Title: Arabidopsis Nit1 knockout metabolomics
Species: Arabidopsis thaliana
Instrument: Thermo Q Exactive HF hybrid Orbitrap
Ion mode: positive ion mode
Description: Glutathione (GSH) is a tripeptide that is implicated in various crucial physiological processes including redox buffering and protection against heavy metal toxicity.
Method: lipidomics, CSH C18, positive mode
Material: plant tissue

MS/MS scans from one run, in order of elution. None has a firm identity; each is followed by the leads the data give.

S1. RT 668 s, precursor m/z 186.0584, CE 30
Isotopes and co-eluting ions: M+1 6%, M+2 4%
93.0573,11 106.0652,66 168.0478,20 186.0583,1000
Best ion formula, uncertain: C8H12NO2S+. The call may need more than this one scan. (p = 0.82).
Peak formulas, by exact mass: 93.0573 C6H7N+•; 106.0652 C7H8N+; 168.0478 C8H10NOS+; 186.0583 precursor

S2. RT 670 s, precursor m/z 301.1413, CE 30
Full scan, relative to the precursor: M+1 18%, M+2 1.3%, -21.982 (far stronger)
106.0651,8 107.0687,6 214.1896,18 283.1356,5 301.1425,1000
Best ion formula, uncertain: C16H22NaO4+. A better scan would help confirm this.

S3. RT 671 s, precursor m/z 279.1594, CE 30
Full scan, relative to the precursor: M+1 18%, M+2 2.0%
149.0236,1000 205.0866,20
[M+H]+ of C16H22O4; a weak lead is Dibutyl phthalate, CCCCOC(=O)c1ccccc1C(=O)OCCCC or something close to it. (p = 0.59).
Peak formulas, by exact mass: 149.0236 C8H5O3+
Possible structures for C16H22O4 [M+H]+ (probability): Dibutyl phthalate, CCCCOC(=O)c1ccccc1C(=O)OCCCC, p=0.44; Diisobutyl phthalate, CC(C)COC(=O)c1ccccc1C(=O)OCC(C)C, p=0.07; Octyl hydrogen phthalate, CCCCCCCCOC(=O)c1ccccc1C(=O)O, p=0.05; something else, p=0.44

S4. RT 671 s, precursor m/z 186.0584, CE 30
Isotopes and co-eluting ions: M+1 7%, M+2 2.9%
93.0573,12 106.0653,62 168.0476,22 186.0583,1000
Best ion formula, uncertain: C8H12NO2S+. The call may need more than this one scan. (p = 0.81).
Peak formulas, by exact mass: 93.0573 C6H7N+•; 106.0653 C7H8N+; 168.0476 C8H10NOS+; 186.0583 precursor

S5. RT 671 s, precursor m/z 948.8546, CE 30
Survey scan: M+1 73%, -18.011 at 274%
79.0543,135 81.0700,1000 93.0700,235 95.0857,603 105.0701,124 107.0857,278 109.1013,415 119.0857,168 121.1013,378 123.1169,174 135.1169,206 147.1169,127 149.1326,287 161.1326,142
By mass alone: 161.1326 C12H17+, 149.1326 C11H17+, 147.1169 C11H15+, 135.1169 C10H15+, 123.1169 C9H15+, 119.0857 C9H11+, 109.1013 C8H13+, 107.0857 C8H11+, 105.0701 C8H9+, 95.0857 C7H11+, 93.0700 C7H9+, 81.0700 C6H9+, 79.0543 C6H7+. No confident formula. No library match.

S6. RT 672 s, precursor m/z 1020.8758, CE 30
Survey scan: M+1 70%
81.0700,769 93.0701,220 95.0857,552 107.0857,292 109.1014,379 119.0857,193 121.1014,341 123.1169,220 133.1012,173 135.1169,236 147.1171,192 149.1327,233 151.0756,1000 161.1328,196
By mass alone: 161.1328 C12H17+, 151.0756 C9H11O2+, 149.1327 C11H17+, 147.1171 C11H15+, 135.1169 C10H15+, 133.1012 C10H13+, 123.1169 C9H15+, 119.0857 C9H11+, 109.1014 C8H13+, 107.0857 C8H11+, 95.0857 C7H11+, 93.0701 C7H9+, 81.0700 C6H9+. No confident formula. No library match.

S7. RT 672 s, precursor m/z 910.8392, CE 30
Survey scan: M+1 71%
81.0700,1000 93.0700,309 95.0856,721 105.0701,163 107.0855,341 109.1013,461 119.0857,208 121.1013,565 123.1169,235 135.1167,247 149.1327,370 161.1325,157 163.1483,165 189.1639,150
By mass alone: 163.1483 C12H19+, 161.1325 C12H17+, 149.1327 C11H17+, 135.1167 C10H15+, 123.1169 C9H15+, 119.0857 C9H11+, 109.1013 C8H13+, 107.0855 C8H11+, 105.0701 C8H9+, 95.0856 C7H11+, 93.0700 C7H9+, 81.0700 C6H9+. No confident formula. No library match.

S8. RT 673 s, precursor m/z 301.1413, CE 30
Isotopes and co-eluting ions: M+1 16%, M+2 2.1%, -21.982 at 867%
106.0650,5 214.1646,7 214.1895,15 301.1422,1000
Best ion formula, uncertain: C16H22NaO4+. A better scan would help confirm this.

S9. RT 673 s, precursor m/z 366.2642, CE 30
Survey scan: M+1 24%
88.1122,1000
Best ion formula, uncertain: C21H36NO4+. (p = 0.81).
Peak formulas, by exact mass: 88.1122 C5H14N+

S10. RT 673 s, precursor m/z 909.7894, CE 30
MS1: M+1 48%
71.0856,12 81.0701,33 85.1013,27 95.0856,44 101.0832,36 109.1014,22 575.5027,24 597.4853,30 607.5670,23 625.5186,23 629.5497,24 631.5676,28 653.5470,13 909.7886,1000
Best ion formula, uncertain: C57H106NaO6+.
Peak formulas, by exact mass: 71.0856 C5H11+; 81.0701 C6H9+; 85.1013 C6H13+; 95.0856 C7H11+; 109.1014 C8H13+; 597.4853 C37H66NaO4+; 607.5670 C39H75O4+; 625.5186 C39H70NaO4+; 631.5676 C41H75O4+; 653.5470 C41H74NaO4+; 909.7886 precursor

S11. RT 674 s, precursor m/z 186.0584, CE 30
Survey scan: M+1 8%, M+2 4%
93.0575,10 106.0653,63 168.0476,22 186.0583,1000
Best ion formula, uncertain: C8H12NO2S+. The call may need more than this one scan. (p = 0.82).
Peak formulas, by exact mass: 93.0575 C6H7N+•; 106.0653 C7H8N+; 168.0476 C8H10NOS+; 186.0583 precursor

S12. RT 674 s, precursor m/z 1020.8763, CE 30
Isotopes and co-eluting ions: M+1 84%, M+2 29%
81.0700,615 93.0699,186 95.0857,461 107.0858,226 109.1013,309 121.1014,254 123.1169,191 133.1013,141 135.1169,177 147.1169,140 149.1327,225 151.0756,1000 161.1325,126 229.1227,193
By mass alone: 161.1325 C12H17+, 151.0756 C9H11O2+, 149.1327 C11H17+, 147.1169 C11H15+, 135.1169 C10H15+, 133.1013 C10H13+, 123.1169 C9H15+, 109.1013 C8H13+, 107.0858 C8H11+, 95.0857 C7H11+, 93.0699 C7H9+, 81.0700 C6H9+. No confident formula. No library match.

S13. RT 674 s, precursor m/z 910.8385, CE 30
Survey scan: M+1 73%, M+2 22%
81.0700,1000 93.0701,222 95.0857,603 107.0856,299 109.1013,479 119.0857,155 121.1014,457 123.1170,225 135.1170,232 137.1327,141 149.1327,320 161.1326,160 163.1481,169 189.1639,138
By mass alone: 163.1481 C12H19+, 161.1326 C12H17+, 149.1327 C11H17+, 137.1327 C10H17+, 135.1170 C10H15+, 123.1170 C9H15+, 119.0857 C9H11+, 109.1013 C8H13+, 107.0856 C8H11+, 95.0857 C7H11+, 93.0701 C7H9+, 81.0700 C6H9+. No confident formula. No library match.

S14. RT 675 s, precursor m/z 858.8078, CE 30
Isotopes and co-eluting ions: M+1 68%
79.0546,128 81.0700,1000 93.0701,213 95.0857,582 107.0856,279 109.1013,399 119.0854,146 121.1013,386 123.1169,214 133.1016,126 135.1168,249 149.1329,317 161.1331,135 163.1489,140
By mass alone: 161.1331 C12H17+, 149.1329 C11H17+, 135.1168 C10H15+, 133.1016 C10H13+, 123.1169 C9H15+, 119.0854 C9H11+, 109.1013 C8H13+, 107.0856 C8H11+, 95.0857 C7H11+, 93.0701 C7H9+, 81.0700 C6H9+, 79.0546 C6H7+. No confident formula. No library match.

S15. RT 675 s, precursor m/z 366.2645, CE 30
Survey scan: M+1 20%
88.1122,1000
Best ion formula, uncertain: C21H36NO4+. (p = 0.76).
Peak formulas, by exact mass: 88.1122 C5H14N+
